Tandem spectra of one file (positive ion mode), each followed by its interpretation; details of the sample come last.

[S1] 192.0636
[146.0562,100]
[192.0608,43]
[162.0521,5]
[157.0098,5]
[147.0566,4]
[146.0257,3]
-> Ion formula C10H10NO3+; adduct and structure open. A better scan would help confirm this. RT = 2.0 min

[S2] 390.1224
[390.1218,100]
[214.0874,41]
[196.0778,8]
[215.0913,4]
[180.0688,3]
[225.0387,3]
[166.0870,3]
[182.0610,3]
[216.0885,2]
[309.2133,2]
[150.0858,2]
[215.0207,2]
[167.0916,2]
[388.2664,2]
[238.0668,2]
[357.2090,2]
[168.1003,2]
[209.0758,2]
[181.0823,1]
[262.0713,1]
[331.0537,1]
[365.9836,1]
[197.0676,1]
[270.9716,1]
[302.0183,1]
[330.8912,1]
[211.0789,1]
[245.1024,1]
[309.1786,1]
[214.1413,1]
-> C16H24NO8S+; most likely C16H24NO8S as [M]+. No structure assigned. Likely class: Cinnamic acids and derivatives. A better scan would help confirm this. RT = 2.0 min.
Annotated peaks: 166.0870: C9H12NO2+; 167.0916: C6H15O5+; 180.0688: C6H14NO3S+; 196.0778: C10H14NOS+ (C6H10O7 lost); 214.0874: C10H16NO2S+ (C6H8O6 lost); 215.0207: C5H11O7S+ (C11H13NO lost); 225.0387: C10H9O6+ (C6H15NO2S lost); 238.0668: C15H12NS+ (CH12O8 lost); 390.1218: C16H24NO8S+ precursor
Possible structures for C16H24NO8S [M]+ (probability): 0.12 COc1cc(C=CC(=O)OCC[N+](C)(C)C)cc(OC)c1OS(=O)(=O)O (in silico); 0.88 none of these

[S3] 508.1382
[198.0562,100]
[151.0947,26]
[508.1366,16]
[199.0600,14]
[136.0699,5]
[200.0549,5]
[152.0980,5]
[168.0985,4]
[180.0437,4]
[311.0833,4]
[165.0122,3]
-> Ion formula probably C22H26N3O9S+. RT = 2.1 min.
Annotated peaks: 136.0699: C3H10N3O3+; 151.0947: C6H15O4+; 168.0985: C4H14N3O4+; 198.0562: C9H12NO2S+; 200.0549: C8H10NO5+; 508.1366: C22H26N3O9S+ precursor
Possible structures for C22H25N3O9S [M+H]+ (probability): 0.14 COc1c(C)cnc(CS(=O)c2nc3ccc(OC4OC(C(=O)O)C(O)C(O)C4O)cc3[nH]2)c1C (in silico); 0.86 none of these

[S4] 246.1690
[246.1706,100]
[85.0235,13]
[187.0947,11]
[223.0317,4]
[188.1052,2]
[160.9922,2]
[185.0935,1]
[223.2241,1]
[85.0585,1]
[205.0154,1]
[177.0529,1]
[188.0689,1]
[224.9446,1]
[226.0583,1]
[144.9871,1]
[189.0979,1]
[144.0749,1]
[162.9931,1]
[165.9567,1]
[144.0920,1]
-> Ion formula C12H24NO4+; adduct and structure open. A better scan would help confirm this. RT = 2.1 min

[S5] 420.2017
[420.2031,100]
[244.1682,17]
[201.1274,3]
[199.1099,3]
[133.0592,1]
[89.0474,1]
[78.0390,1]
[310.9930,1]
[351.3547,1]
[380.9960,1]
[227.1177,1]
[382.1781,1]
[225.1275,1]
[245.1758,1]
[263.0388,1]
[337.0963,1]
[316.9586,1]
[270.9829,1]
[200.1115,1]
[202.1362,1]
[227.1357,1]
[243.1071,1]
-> [M+H]+ of C22H29NO7; a weak lead is O=C(O)C1OC(Oc2ccc3c(c2)C24CCCCC2C(C3)NCC4)C(O)C(O)C1O or something close to it. Likely class: Morphinans. RT = 2.1 min.
Annotated peaks: 199.1099: C14H15O+; 201.1274: C14H17O+; 244.1682: C16H22NO+ (C6H8O6 lost); 420.2031: C22H30NO7+ precursor
Possible structures for C22H29NO7 [M+H]+ (probability): 0.64 O=C(O)C1OC(Oc2ccc3c(c2)C24CCCCC2C(C3)NCC4)C(O)C(O)C1O; 0.04 O=C(O)C1OC(Oc2ccc3c(c2)C24CCNC(CC2)CC4CC3)C(O)C(O)C1O; 0.32 none of these

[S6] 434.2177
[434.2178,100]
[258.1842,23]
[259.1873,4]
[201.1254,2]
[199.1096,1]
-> [M+H]+ of C23H31NO7; a weak lead is dextrorphan O-glucuronide, CN1CCC23CCCCC2C1Cc1ccc(OC2OC(C(=O)O)C(O)C(O)C2O)cc13 or something close to it. Likely class: Morphinans. RT = 2.2 min.
Annotated peaks: 199.1096: C14H15O+; 201.1254: C14H17O+; 258.1842: C17H24NO+ (C6H8O6 lost); 434.2178: C23H32NO7+ precursor
Possible structures for C23H31NO7 [M+H]+ (probability): 0.68 dextrorphan O-glucuronide, CN1CCC23CCCCC2C1Cc1ccc(OC2OC(C(=O)O)C(O)C(O)C2O)cc13; 0.03 C[N+]1(C2OC(C(=O)[O-])C(O)C(O)C2O)CCC23CCCCC2C1Cc1ccc(O)cc13 (in silico); 0.29 none of these

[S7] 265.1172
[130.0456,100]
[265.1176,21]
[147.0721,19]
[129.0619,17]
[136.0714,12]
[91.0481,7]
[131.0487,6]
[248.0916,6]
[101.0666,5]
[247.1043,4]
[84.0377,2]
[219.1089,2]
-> [M+H]+ of C13H16N2O4: Phenylacetylglutamine, NC(=O)CCC(NC(=O)Cc1ccccc1)C(=O)O. Much of the strong signal is not assigned to this ion. RT = 2.2 min

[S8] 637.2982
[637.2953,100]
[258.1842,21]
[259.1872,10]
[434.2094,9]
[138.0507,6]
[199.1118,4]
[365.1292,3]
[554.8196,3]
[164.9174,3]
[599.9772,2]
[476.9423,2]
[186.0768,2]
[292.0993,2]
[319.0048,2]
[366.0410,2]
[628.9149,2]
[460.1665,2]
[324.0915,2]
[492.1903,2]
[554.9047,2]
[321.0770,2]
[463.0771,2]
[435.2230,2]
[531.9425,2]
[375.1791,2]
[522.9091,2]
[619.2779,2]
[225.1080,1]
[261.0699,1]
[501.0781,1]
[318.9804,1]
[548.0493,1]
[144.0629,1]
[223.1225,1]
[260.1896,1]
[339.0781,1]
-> C31H45N2O12+; most likely C31H44N2O12 as [M+H]+. No structure assigned. Likely class: Morphinans. A better scan would help confirm this. RT = 2.2 min.
Annotated peaks: 186.0768: C8H12NO4+; 199.1118: C14H15O+; 223.1225: C15H15N2+; 225.1080: C7H17N2O6+; 258.1842: C17H24NO+; 292.0993: C11H18NO8+; 324.0915: C11H18NO10+; 366.0410: C15H12NO10+; 375.1791: C21H27O6+; 435.2230: C20H35O10+; 619.2779: C31H43N2O11+ (H2O lost); 637.2953: C31H45N2O12+ precursor

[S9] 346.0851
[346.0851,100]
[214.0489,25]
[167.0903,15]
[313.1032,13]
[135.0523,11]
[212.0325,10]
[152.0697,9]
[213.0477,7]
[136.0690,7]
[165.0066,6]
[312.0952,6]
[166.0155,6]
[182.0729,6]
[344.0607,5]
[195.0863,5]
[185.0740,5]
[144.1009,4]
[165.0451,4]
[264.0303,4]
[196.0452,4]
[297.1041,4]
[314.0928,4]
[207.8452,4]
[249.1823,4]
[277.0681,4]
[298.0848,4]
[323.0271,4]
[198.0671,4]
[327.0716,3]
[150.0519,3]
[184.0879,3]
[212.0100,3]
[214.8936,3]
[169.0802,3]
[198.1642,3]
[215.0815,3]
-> C16H16N3O4S+; most likely C16H15N3O4S as [M+H]+. No structure assigned. Likely class: Benzimidazoles. A better scan would help confirm this. RT = 2.2 min.
Annotated peaks: 150.0519: C3H8N3O4+ (C13H8S lost); 152.0697: C8H10NO2+ (C8H6N2O2S lost); 166.0155: C4H8NO4S+ (C12H8N2 lost); 182.0729: C8H12N3S+ (C8H4O4 lost); 213.0477: C12H9N2S+ (C4H7NO4 lost); 214.0489: C12H8NO3+ (C4H8N2OS lost); 215.0815: C12H11N2O2+ (C4H5NO2S lost); 264.0303: C12H10NO4S+ (C4H6N2 lost); 312.0952: C16H14N3O4+ (H2S lost); 346.0851: C16H16N3O4S+ precursor
Possible structures for C16H15N3O4S [M+H]+ (probability): 0.17 COc1c(C(=O)O)cnc(CSc2nc3ccc(O)cc3[nH]2)c1C (in silico); 0.83 none of these

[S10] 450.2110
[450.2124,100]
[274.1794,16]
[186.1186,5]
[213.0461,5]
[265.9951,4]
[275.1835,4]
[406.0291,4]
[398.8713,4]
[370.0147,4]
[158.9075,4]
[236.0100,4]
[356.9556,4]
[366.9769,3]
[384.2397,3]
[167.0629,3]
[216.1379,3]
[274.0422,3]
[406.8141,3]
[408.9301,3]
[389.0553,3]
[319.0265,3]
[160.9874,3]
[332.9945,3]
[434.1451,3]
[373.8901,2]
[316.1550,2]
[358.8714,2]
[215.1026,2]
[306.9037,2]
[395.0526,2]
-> Ion formula probably C23H32NO8+. A better scan would help confirm this. RT = 2.2 min

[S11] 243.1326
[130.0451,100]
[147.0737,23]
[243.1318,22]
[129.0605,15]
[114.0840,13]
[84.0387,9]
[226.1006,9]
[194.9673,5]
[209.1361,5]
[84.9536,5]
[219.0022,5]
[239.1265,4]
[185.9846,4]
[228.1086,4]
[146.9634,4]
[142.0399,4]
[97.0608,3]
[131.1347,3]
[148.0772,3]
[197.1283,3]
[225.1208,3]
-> C11H19N2O4+; most likely C11H18N2O4 as [M+H]+. No structure assigned. Much of the strong signal is not assigned to this ion. RT = 2.3 min

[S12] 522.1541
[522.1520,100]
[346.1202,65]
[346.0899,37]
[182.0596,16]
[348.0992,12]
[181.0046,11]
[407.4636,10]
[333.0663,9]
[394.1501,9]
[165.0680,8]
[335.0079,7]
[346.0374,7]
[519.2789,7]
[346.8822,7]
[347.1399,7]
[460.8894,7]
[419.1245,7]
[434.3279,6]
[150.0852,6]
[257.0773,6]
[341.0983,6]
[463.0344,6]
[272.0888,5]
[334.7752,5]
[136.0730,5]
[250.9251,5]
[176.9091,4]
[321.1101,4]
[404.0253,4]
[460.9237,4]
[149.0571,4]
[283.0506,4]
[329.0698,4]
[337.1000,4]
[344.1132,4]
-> C23H28N3O9S+; most likely C23H27N3O9S as [M+H]+. No structure assigned. A better scan would help confirm this. RT = 2.3 min.
Annotated peaks: 150.0852: C4H12N3O3+; 181.0046: C7H5N2O2S+; 346.0374: C16H12NO6S+ (C7H16N2O3 lost); 346.1202: C17H20N3O3S+ (C6H8O6 lost); 394.1501: C19H24NO8+ (C4H4N2OS lost); 522.1520: C23H28N3O9S+ precursor

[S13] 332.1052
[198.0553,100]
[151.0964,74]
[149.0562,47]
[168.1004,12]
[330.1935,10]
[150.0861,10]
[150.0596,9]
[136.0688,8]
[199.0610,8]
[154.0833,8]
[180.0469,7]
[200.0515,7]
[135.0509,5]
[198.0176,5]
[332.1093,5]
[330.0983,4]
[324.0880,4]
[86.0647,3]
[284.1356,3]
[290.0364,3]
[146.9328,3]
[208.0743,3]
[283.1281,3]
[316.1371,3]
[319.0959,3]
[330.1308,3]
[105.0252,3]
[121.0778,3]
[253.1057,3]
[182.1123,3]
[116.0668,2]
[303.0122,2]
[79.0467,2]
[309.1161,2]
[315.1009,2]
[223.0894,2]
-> Likely COc1c(C)cnc(CS(=O)c2nc3ccc(O)cc3[nH]2)c1C (C16H17N3O3S, [M+H]+). Likely class: Benzimidazoles. RT = 2.4 min.
Annotated peaks: 150.0861: C4H12N3O3+ (C12H6S lost); 168.1004: C9H14NO2+ (C7H4N2OS lost); 180.0469: C9H10NOS+ (C7H8N2O2 lost); 200.0515: C12H10NS+ (C4H8N2O3 lost)
Possible structures for C16H17N3O3S [M+H]+ (probability): 0.71 COc1c(C)cnc(CS(=O)c2nc3ccc(O)cc3[nH]2)c1C; 0.03 COc1c(C)cnc(CS(=O)c2nc3c([nH]2)C=CCC3=O)c1C; 0.26 none of these

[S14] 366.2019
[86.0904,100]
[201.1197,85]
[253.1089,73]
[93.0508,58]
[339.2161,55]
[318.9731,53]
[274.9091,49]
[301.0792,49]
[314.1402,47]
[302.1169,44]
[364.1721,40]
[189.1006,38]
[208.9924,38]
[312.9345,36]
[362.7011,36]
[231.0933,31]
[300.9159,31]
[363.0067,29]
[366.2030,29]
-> Ion formula C18H28N3O5+; adduct and structure open. A better scan would help confirm this. RT = 2.4 min

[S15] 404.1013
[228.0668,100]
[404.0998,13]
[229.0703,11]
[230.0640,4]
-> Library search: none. Formula: undetermined. Precursor loses C6H8O6 to 228.0668. RT = 2.5 min

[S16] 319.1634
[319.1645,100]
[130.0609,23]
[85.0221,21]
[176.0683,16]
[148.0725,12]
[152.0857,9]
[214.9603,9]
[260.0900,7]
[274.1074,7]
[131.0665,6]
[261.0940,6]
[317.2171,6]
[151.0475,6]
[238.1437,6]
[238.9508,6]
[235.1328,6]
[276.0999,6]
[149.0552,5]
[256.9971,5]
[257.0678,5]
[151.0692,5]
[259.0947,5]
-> C17H23N2O4+; most likely C17H22N2O4 as [M+H]+. No structure assigned. A better scan would help confirm this. RT = 2.5 min.
Annotated peaks: 149.0552: C4H9N2O4+ (C13H14 lost); 151.0692: C4H11N2O4+ (C13H12 lost); 176.0683: C10H10NO2+ (C7H13NO2 lost); 235.1328: C14H19O3+ (C3H4N2O lost); 238.1437: C13H20NO3+ (C4H3NO lost); 259.0947: C15H15O4+ (C2H8N2 lost); 260.0900: C14H14NO4+ (C3H9N lost); 274.1074: C15H16NO4+ (C2H7N lost); 319.1645: C17H23N2O4+ precursor
Possible structures for C17H22N2O4 [M+H]+ (probability): 0.31 C[N+](C)(C)CC(CC(=O)[O-])OC(=O)Cc1c[nH]c2ccccc12; 0.69 none of these

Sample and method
Source: Homo sapiens
MS platform: maXis
Material: urine
Clinical group: healthy
Dataset: DrugMetabolism
MassIVE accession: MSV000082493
